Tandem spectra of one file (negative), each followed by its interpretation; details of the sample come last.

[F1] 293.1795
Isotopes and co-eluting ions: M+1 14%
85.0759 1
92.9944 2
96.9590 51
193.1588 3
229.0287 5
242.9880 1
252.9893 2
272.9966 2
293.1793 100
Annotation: Ion C14H29O4S-, likely [M-H]- of C14H30O4S; structure open. Eluted at 6.9 min.

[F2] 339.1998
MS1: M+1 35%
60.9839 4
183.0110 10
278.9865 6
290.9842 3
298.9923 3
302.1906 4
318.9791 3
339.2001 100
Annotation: Ion C19H31O3S-, likely [M-H]- of C19H32O3S; structure open. Eluted at 7.5 min.

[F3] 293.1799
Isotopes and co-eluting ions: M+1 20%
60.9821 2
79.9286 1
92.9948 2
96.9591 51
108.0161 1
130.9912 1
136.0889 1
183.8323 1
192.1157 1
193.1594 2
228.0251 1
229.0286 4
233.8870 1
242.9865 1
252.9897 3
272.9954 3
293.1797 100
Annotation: Ion C14H29O4S-, likely [M-H]- of C14H30O4S; structure open. Eluted at 7.5 min.

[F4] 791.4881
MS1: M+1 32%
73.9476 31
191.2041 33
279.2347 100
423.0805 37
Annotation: Ion formula probably C44H72O10P-. Eluted at 7.2 min.

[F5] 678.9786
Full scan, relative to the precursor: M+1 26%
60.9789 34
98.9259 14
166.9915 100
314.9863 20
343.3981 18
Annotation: Likely inorganic or metal-containing ion. A better scan would help confirm this. Estimated probability 0.78. Eluted at 7.0 min.

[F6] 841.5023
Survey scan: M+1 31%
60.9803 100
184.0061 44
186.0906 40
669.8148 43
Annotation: Ion formula probably C48H74O10P-. A better scan would help confirm this. Some main peaks are unassigned, so the spectrum may be mixed. Eluted at 7.2 min.

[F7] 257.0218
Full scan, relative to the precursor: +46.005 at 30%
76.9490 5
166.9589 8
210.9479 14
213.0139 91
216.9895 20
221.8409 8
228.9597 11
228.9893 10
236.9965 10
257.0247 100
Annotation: Reads as nickel adduct ion (NiC6H16N2O3Cl-). Estimated probability 0.73. Eluted at 7.1 min.

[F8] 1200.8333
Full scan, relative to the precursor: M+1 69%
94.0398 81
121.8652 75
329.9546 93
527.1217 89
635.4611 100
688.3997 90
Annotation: Ion formula probably C62H110N11O12-. Some main peaks are unassigned, so the spectrum may be mixed. Eluted at 7.0 min.

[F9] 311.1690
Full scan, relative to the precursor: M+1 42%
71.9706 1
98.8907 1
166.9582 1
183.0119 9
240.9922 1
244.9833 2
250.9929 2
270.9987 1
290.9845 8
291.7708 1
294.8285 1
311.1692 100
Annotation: Ion C17H27O3S-, likely [M-H]- of C17H28O3S; structure open. Eluted at 7.5 min.

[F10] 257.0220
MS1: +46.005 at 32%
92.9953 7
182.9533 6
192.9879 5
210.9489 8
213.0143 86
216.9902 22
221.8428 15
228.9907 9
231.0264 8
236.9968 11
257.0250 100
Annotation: Reads as nickel adduct ion (NiC6H16N2O3Cl-). A better scan would help confirm this. Estimated probability 0.71. Eluted at 7.5 min.

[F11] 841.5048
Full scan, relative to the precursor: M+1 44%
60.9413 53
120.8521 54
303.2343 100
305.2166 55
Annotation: Ion formula probably C48H74O10P-. Some main peaks are unassigned, so the spectrum may be mixed. Eluted at 7.6 min.

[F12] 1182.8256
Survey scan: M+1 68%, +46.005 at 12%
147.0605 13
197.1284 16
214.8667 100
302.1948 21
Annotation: Ion formula probably C62H108N11O11-. This ion alone may not settle the call. Some main peaks are unassigned, so the spectrum may be mixed. Eluted at 7.3 min.

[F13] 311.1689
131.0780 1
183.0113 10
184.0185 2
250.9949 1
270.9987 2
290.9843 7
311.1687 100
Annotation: Ion formula C17H27O3S-; adduct and structure open. Eluted at 7.0 min.

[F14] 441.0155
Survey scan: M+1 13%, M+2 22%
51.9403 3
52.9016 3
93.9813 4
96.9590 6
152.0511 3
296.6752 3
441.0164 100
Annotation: Likely inorganic or metal-containing ion. Estimated probability 0.65. Eluted at 6.9 min.

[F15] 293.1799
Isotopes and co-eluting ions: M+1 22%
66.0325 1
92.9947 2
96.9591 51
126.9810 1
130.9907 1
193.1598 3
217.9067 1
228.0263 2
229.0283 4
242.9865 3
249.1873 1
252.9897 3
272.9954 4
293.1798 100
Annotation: Ion C14H29O4S-, likely [M-H]- of C14H30O4S; structure open. Eluted at 7.1 min.

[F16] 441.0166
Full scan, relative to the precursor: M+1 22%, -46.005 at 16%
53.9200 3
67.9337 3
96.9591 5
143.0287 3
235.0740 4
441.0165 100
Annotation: Likely inorganic or metal-containing ion. Estimated probability 0.65. Eluted at 7.1 min.

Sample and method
Organism: Mus musculus
MS platform: Thermo Q Exactive HF-X Orbitrap
Study design: Mice carrying the p53 K316P mutation, which shifts p53 toward the cytoplasm, show higher liver lipid levels. Liver lipidomics compared four wild type and four K316P mutant mice to probe the mechanism.
Run details: method: reversed phase C18 lipidomics, positive/negative switching; extract: water/methanol/MTBE liquid-liquid partition; material: liver; strain: C57BL/6J; genotype: p53 K316P mutant
Dataset: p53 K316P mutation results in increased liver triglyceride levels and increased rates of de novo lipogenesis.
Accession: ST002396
